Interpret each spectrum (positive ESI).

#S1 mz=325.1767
- m/z 83.0847 (I 2)
- m/z 120.0813 (I 3)
- m/z 124.0761 (I 7) [C7H10NO+]
- m/z 126.0922 (I 8) [C7H12NO+]
- m/z 129.1042 (I 2)
- m/z 136.0764 (I 43) [C8H10NO+]
- m/z 137.0799 (I 4)
- m/z 164.0715 (I 100) [C9H10NO2+]
- m/z 165.0749 (I 6)
- m/z 182.0819 (I 15) [C9H12NO3+]
- m/z 323.1489 (I 3)
Annotation: Ion formula probably C16H25N2O5+. The call may need more than this one scan. RT 191 s.

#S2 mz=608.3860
- m/z 86.0959 (I 3)
- m/z 87.0453 (I 6) [C4H7O2+]
- m/z 89.0600 (I 58) [C4H9O2+ (*CCOCCO)]
- m/z 131.0718 (I 4) [C6H11O3+]
- m/z 133.0868 (I 100) [C6H13O3+ (*CCOCCOCCO)]
- m/z 134.0905 (I 6)
- m/z 175.0973 (I 5) [C8H15O4+]
- m/z 177.1133 (I 41) [C8H17O4+ (*CCOCCOCCOCCO)]
- m/z 178.1187 (I 3)
- m/z 221.1396 (I 9) [C10H21O5+ (*CCOCCOCCOCCOCCO)]
- m/z 265.1670 (I 6) [C12H25O6+ (*CCOCCOCCOCCOCCOCCO)]
- m/z 267.1577 (I 52)
- m/z 268.1606 (I 6)
- m/z 309.1904 (I 3)
- m/z 365.1392 (I 6)
- m/z 591.3588 (I 23) [C26H55O14+ (NH3 lost)]
- m/z 592.3636 (I 6)
- m/z 608.3860 (I 10) [C26H58NO14+ precursor]
Annotation: Likely HO-PEG13-OH, OCCOCCOCCOCCOCCOCCOCCOCCOCCOCCOCCOCCOCCO (C26H54O14, [M+NH4]+). Class: Organooxygen compounds. RT 203 s.
Possible structures for C26H54O14 [M+NH4]+ (probability): HO-PEG13-OH, OCCOCCOCCOCCOCCOCCOCCOCCOCCOCCOCCOCCOCCO 0.71 | other 0.29

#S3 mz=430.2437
- m/z 81.0702 (I 3)
- m/z 84.0804 (I 3)
- m/z 99.0438 (I 5) [C5H7O2+]
- m/z 102.0913 (I 9) [C5H12NO+]
- m/z 115.0396 (I 13) [C5H7O3+ (*C(=O)CCC(=O)OC)]
- m/z 120.0813 (I 11) [C8H10N+]
- m/z 123.1169 (I 17) [C9H15+]
- m/z 129.1026 (I 4)
- m/z 130.0648 (I 5) [C9H8N+]
- m/z 159.0666 (I 25) [C7H11O4+ (*CCOC(=O)CCC(=O)OC)]
- m/z 159.0928 (I 6)
- m/z 176.0913 (I 5)
- m/z 216.1239 (I 100) [C10H18NO4+]
- m/z 217.1275 (I 14)
- m/z 242.1394 (I 5) [C12H20NO4+]
- m/z 273.1326 (I 3)
- m/z 427.2319 (I 3)
- m/z 430.2428 (I 14) [C21H36NO8+ precursor]
Annotation: Likely COC(=O)CCC(=O)OCCN1C(C)(C)CC(OC(=O)CCC(=O)OC)CC1(C)C (C21H35NO8, [M+H]+). RT 205 s.
Possible structures for C21H35NO8 [M+H]+ (probability): COC(=O)CCC(=O)OCCN1C(C)(C)CC(OC(=O)CCC(=O)OC)CC1(C)C 0.75 | other 0.25

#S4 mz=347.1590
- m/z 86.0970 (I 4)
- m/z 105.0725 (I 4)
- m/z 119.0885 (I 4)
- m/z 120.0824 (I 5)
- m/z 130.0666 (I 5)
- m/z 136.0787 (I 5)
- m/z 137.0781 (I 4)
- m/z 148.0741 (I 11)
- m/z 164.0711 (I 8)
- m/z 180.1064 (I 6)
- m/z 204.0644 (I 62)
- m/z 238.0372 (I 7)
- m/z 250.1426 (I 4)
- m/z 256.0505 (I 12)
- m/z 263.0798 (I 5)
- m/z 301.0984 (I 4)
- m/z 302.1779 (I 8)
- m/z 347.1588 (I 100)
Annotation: Ranked ion formulas (unconfirmed): C19H21F2N2O2+ (64% of fragment height). If right, neutral C19H20F2N2O2, [M+H]+. If C19H21F2N2O2+: peaks explained: 250.1426 C15H18F2N+, 204.0644 C12H8F2N+, 164.0711 C9H10NO2+, 137.0781 C6H11F2O+, 136.0787 C5H11FNO2+, 119.0885 C6H12FO+, 105.0725 C5H10FO+, 86.0970 C5H12N+. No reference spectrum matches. RT 206 s.

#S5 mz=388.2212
- m/z 86.0980 (I 7) [C5H12N+]
- m/z 89.0588 (I 9)
- m/z 120.0818 (I 17) [C8H10N+]
- m/z 130.0672 (I 8)
- m/z 132.0809 (I 11) [C9H10N+]
- m/z 143.0579 (I 17) [C4H7N4O2+]
- m/z 159.0919 (I 19) [C10H11N2+]
- m/z 169.0724 (I 7)
- m/z 187.0897 (I 12)
- m/z 212.1295 (I 100) [C11H18NO3+]
- m/z 213.1317 (I 10)
- m/z 227.0597 (I 7)
- m/z 230.1312 (I 9) [C13H16N3O+]
- m/z 245.0720 (I 12)
- m/z 263.0812 (I 16)
- m/z 349.1819 (I 7)
- m/z 386.2246 (I 9)
- m/z 388.2269 (I 10)
Annotation: Ion formula probably C16H30N5O6+. The call may need more than this one scan. RT 209 s.

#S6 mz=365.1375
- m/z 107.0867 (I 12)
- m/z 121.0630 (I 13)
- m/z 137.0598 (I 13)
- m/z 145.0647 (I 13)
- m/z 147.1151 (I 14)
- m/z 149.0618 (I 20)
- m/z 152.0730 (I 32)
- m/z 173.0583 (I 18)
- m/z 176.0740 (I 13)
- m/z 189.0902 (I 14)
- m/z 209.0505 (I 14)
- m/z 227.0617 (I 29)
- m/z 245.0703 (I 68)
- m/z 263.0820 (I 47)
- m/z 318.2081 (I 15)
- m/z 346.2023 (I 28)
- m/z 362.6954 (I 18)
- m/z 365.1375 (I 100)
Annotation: Fragments with one fitting formula: 107.0867 C8H11+. No formula scored well. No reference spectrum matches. RT 211 s.

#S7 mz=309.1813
- m/z 83.0860 (I 47) [C6H11+]
- m/z 89.0427 (I 10)
- m/z 120.0824 (I 14) [C8H10N+]
- m/z 122.0610 (I 11) [C7H8NO+]
- m/z 124.0758 (I 11) [C7H10NO+]
- m/z 126.0923 (I 100) [C7H12NO+]
- m/z 134.0986 (I 13)
- m/z 138.0925 (I 43) [C8H12NO+]
- m/z 152.0727 (I 12)
- m/z 166.0869 (I 95) [C9H12NO2+]
- m/z 167.0913 (I 16)
- m/z 175.1255 (I 15)
- m/z 178.1612 (I 25) [C12H20N+]
- m/z 262.2158 (I 20)
- m/z 263.1764 (I 10) [C15H23N2O2+ (CH2O2 lost)]
- m/z 289.1462 (I 10)
- m/z 291.1715 (I 34) [C16H23N2O3+ (H2O lost)]
- m/z 307.1538 (I 74)
Annotation: Ion formula probably C16H25N2O4+. The call may need more than this one scan. RT 216 s.

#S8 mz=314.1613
- m/z 83.0858 (I 29) [C6H11+]
- m/z 105.0339 (I 36) [C7H5O+]
- m/z 126.0917 (I 100) [C7H12NO+]
- m/z 149.0603 (I 83) [C9H9O2+]
- m/z 150.0646 (I 10)
- m/z 194.1185 (I 8) [C11H16NO2+]
- m/z 196.1339 (I 18) [C11H18NO2+]
- m/z 208.1347 (I 11) [C12H18NO2+]
- m/z 221.0963 (I 15)
- m/z 225.0925 (I 27) [C15H13O2+ (H11NO4 lost)]
- m/z 236.1290 (I 25) [C13H18NO3+ (C2H6O3 lost)]
- m/z 249.0937 (I 31)
- m/z 253.0872 (I 18)
- m/z 267.1028 (I 47)
- m/z 268.1060 (I 10)
- m/z 271.0974 (I 8)
- m/z 295.0972 (I 18)
- m/z 296.1025 (I 8)
Annotation: Ion formula probably C15H24NO6+. RT 217 s.

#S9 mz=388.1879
- m/z 86.0974 (I 56) [C5H12N+]
- m/z 120.0807 (I 29) [C8H10N+]
- m/z 133.0651 (I 61) [C9H9O+]
- m/z 134.0975 (I 39) [C9H12N+]
- m/z 191.0720 (I 100) [C11H11O3+]
- m/z 205.1319 (I 34)
- m/z 211.1452 (I 34) [C11H19N2O2+]
- m/z 224.1766 (I 37) [C12H22N3O+]
- m/z 249.1024 (I 23) [C13H15NO4+•]
- m/z 267.1037 (I 26) [C17H15O3+]
- m/z 270.1829 (I 95)
- m/z 343.0862 (I 34)
- m/z 353.1503 (I 22) [C20H21N2O4+ (H2O + NH3 lost)]
- m/z 355.0799 (I 37)
- m/z 369.0648 (I 34)
- m/z 370.2364 (I 21)
- m/z 373.0876 (I 32)
- m/z 388.1877 (I 88) [C20H26N3O5+ precursor]
Annotation: Ion C20H26N3O5+, likely [M+H]+ of C20H25N3O5; structure open. A better scan would help confirm this. RT 218 s.

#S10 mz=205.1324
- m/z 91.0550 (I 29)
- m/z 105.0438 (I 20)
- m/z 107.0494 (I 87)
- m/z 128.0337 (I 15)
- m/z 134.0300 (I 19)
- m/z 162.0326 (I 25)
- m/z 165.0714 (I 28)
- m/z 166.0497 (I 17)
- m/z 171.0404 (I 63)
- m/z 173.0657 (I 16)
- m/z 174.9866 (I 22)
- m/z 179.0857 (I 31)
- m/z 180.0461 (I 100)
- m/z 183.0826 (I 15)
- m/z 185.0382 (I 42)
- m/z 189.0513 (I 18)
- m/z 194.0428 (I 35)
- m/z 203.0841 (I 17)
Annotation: Ion formula probably C10H18N2NaO+. Another ion of the same compound would help confirm this. Some main peaks are unassigned, so the spectrum may be mixed. RT 220 s.

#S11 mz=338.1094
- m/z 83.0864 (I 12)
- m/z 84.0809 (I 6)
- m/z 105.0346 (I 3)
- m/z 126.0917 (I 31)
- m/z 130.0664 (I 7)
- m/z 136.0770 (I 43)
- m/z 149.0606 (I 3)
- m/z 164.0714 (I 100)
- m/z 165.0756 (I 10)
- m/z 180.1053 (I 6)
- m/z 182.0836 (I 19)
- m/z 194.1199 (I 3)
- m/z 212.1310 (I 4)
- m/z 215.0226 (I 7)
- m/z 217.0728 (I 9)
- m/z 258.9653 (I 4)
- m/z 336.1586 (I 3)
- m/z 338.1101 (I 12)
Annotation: Fragments with one fitting formula: 136.0770 C8H10NO+, 130.0664 C9H8N+, 84.0809 C5H10N+, 83.0864 C6H11+. Possible markers: 136.0770 (tyrosine immonium). No formula scored well. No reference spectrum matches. RT 226 s.

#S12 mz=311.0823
- m/z 92.0500 (I 23) [C6H6N+ (*c1ccc(N)cc1)]
- m/z 108.0449 (I 40) [C6H6NO+]
- m/z 110.0611 (I 3)
- m/z 125.0585 (I 3)
- m/z 127.0510 (I 4)
- m/z 141.0547 (I 4) [C7H9O3+]
- m/z 154.0623 (I 12) [C6H8N3O2+ (*Nc1cc(OC)nc(OC)n1)]
- m/z 155.0700 (I 9)
- m/z 156.0125 (I 43) [C6H6NO2S+ (*S(=O)(=O)c1ccc(N)cc1)]
- m/z 156.0780 (I 100) [C6H10N3O2+ (*Nc1cc(OC)nc(OC)n1)]
- m/z 157.0148 (I 3)
- m/z 157.0805 (I 7)
- m/z 173.0593 (I 9)
- m/z 209.0708 (I 3)
- m/z 218.0241 (I 8) [C6H8N3O4S+ (*S(=O)(=O)Nc1cc(OC)nc(OC)n1)]
- m/z 230.0807 (I 5)
- m/z 245.1046 (I 14) [C12H13N4O2+ (H2O2S lost)]
- m/z 311.0823 (I 19) [C12H15N4O4S+ precursor]
Annotation: Likely Sulfadimethoxine, COc1cc(NS(=O)(=O)c2ccc(N)cc2)nc(OC)n1 (C12H14N4O4S, [M+H]+). Class: Benzene and substituted derivatives. RT 231 s.
Possible structures for C12H14N4O4S [M+H]+ (probability): Sulfadimethoxine, COc1cc(NS(=O)(=O)c2ccc(N)cc2)nc(OC)n1 0.79 | sulphamoprine, COc1cc(OC)nc(NS(=O)(=O)c2ccc(N)cc2)n1 0.09 | Sulfadoxine, COc1ncnc(NS(=O)(=O)c2ccc(N)cc2)c1OC 0.05 | other 0.07

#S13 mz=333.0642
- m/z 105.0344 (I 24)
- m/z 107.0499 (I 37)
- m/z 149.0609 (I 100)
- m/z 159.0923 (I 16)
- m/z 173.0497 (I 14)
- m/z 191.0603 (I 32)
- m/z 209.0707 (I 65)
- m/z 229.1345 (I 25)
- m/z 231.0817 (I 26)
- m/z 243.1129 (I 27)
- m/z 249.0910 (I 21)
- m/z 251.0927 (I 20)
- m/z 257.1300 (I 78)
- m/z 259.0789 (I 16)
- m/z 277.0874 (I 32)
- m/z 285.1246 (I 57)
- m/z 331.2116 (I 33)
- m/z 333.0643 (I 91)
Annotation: Likely inorganic or metal-containing ion. A better scan would help confirm this. RT 232 s.

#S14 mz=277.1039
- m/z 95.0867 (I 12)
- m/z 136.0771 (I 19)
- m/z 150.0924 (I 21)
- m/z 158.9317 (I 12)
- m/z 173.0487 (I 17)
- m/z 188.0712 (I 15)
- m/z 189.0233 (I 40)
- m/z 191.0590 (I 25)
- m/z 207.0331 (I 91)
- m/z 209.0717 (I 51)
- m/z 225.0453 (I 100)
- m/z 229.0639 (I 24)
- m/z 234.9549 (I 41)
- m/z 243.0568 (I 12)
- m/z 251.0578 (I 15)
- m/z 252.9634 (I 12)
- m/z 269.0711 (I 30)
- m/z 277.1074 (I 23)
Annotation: Fragments with one fitting formula: 136.0771 C8H10NO+, 95.0867 C7H11+. Possible markers: 136.0771 (tyrosine immonium). No formula scored well. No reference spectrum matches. RT 234 s.

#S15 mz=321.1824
- m/z 83.0859 (I 17) [C6H11+]
- m/z 108.0812 (I 74) [C7H10N+]
- m/z 126.0920 (I 34) [C7H12NO+]
- m/z 134.0980 (I 7) [C9H12N+]
- m/z 136.0767 (I 77) [C8H10NO+]
- m/z 137.0806 (I 7)
- m/z 148.0770 (I 13) [C9H10NO+]
- m/z 150.0927 (I 100) [C9H12NO+]
- m/z 151.0959 (I 8)
- m/z 166.0868 (I 6) [C9H12NO2+]
- m/z 168.1031 (I 72) [C9H14NO2+]
- m/z 169.1053 (I 7)
- m/z 178.0877 (I 36) [C10H12NO2+]
- m/z 194.0836 (I 8) [C10H12NO3+]
- m/z 196.0983 (I 25) [C10H14NO3+]
- m/z 233.1662 (I 11) [C14H21N2O+ (C3H4O3 lost)]
- m/z 261.1612 (I 7) [C15H21N2O2+ (C2H4O2 lost)]
- m/z 275.1769 (I 8) [C16H23N2O2+ (CH2O2 lost)]
Annotation: Ion C17H25N2O4+, likely [M+H]+ of C17H24N2O4; structure open. A better scan would help confirm this. RT 235 s.

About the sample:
Organism: Homo sapiens
Mass spectrometer: impact
Sample: method: C18 reverse phase, positive ESI, Bruker Maxis Impact; extract: methanol-water (1:1); material: feces; clinical group: healthy
Title: SEED Grants - - Fecal
